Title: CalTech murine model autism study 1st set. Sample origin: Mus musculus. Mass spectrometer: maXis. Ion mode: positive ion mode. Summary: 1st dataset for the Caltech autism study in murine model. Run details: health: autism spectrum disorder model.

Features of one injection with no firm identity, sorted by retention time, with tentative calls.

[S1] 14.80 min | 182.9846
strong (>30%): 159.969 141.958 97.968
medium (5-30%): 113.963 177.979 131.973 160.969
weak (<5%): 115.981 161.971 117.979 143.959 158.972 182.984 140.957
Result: Reads as inorganic or metal-containing ion. (p = 0.80)

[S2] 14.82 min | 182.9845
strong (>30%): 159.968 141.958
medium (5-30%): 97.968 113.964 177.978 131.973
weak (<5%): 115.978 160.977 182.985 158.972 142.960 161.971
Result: Reads as inorganic or metal-containing ion. (p = 0.80)

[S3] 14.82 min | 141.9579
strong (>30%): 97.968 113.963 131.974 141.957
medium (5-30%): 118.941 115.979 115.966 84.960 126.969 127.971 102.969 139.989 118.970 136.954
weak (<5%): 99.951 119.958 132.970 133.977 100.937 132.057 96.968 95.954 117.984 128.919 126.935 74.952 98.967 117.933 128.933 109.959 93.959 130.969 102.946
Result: Reads as inorganic or metal-containing ion. (p = 0.80)

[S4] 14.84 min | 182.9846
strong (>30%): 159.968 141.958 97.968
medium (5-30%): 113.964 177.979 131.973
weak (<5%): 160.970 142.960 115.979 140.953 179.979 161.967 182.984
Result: Reads as inorganic or metal-containing ion. (p = 0.80)

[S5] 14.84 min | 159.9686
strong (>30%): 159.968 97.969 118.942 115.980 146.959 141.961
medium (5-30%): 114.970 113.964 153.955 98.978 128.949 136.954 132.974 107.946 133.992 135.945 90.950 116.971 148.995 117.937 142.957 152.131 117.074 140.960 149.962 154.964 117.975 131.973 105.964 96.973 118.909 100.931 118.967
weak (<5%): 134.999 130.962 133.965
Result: Reads as inorganic or metal-containing ion. A better scan would help confirm this. (p = 0.78)

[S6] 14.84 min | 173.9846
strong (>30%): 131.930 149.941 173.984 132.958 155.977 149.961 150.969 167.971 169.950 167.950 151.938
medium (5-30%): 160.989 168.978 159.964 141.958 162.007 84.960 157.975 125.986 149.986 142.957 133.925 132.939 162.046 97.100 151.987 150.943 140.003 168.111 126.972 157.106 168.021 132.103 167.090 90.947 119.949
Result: Reads as inorganic or metal-containing ion. (p = 0.80)

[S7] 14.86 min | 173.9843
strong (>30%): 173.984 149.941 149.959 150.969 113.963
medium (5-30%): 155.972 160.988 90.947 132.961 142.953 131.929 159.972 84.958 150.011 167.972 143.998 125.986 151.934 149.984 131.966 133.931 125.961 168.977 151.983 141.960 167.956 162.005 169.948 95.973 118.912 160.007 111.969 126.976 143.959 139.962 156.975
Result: Reads as inorganic or metal-containing ion. (p = 0.80)

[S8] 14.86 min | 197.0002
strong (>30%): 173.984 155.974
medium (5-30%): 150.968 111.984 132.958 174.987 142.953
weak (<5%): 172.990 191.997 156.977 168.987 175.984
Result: Reads as inorganic or metal-containing ion. (p = 0.80)

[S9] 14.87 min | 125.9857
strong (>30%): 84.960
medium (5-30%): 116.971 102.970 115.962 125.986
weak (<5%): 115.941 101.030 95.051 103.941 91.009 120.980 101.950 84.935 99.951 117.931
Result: Reads as inorganic or metal-containing ion. (p = 0.80)

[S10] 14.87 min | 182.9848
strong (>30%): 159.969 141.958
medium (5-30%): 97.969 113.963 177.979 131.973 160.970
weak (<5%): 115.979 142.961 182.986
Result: Reads as inorganic or metal-containing ion. (p = 0.80)

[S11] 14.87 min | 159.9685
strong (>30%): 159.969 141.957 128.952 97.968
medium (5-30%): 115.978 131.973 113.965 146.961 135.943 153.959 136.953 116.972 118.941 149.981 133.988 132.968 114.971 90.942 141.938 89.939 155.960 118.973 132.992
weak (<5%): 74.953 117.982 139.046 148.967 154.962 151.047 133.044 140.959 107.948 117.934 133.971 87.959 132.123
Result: Reads as inorganic or metal-containing ion. (p = 0.80)

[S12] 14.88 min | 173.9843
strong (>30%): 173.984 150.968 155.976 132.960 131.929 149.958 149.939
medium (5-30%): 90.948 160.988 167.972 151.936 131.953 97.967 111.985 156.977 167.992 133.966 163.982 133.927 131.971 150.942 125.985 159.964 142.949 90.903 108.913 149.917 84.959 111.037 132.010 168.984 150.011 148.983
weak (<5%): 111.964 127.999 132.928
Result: Reads as inorganic or metal-containing ion. (p = 0.80)

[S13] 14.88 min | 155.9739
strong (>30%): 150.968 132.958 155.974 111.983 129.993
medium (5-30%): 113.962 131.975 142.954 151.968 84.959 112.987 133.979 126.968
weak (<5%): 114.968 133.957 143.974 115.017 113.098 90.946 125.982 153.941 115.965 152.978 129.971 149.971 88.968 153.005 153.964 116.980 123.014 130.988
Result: Reads as inorganic or metal-containing ion. (p = 0.80)

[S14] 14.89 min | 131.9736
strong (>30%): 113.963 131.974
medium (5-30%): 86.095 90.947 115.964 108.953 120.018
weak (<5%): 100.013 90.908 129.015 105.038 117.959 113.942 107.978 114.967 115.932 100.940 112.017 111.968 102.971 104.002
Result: Reads as inorganic or metal-containing ion. (p = 0.80)

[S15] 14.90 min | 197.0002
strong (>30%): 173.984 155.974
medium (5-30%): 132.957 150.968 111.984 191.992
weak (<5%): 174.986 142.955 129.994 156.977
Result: Reads as inorganic or metal-containing ion. (p = 0.80)

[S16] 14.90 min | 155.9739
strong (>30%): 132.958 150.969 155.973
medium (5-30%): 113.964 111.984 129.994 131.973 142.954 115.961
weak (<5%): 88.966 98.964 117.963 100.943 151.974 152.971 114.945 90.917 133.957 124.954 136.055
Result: Reads as inorganic or metal-containing ion. (p = 0.80)
